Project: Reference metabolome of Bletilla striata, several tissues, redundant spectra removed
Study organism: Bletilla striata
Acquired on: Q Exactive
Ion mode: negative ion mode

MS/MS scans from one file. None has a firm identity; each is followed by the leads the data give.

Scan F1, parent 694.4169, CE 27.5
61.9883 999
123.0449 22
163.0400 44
Tentative composition C37H60NO11-. Estimated probability 0.51.
Peaks:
  m/z 163.0400 C9H7O3-

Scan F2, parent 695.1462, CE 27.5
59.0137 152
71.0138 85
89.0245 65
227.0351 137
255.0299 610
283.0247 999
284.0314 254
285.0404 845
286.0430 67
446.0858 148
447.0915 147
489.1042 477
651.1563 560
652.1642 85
C30H31O19-; most likely C30H32O19 as [M-H]-. No structure assigned. Estimated probability 0.98.
Peaks:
  m/z 59.0137 C2H3O2-
  m/z 71.0138 C3H3O2-
  m/z 89.0245 C3H5O3-
  m/z 227.0351 C13H7O4-
  m/z 285.0404 C15H9O6-
  m/z 446.0858 C21H18O11-•
  m/z 489.1042 C23H21O12-
Chance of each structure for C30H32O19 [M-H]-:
  Kaempferol 3-(6''-malonylglucoside)-7-glucoside, O=C(O)CC(=O)OCC1OC(Oc2c(-c3ccc(O)cc3)oc3cc(OC4OC(CO)C(O)C(O)C4O)cc(O)c3c2=O)C(O)C(O)C1O (30%)
  O=C(O)CC(=O)OCC1OC(Oc2cc(O)c3c(=O)c(OC4OC(CO)C(O)C(O)C4O)c(-c4ccc(O)cc4)oc3c2)C(O)C(O)C1O (in silico) (4%)
  not listed (66%)

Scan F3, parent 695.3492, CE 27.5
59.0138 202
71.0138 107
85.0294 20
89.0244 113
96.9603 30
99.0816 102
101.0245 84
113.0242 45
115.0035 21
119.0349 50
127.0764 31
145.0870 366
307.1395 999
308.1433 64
Small ions: 145.0870 C7H13O3-, 101.0245 C4H5O3-, 99.0816 C6H11O-, 89.0244 C3H5O3-, 71.0138 C3H3O2-, 59.0138 C2H3O2-.
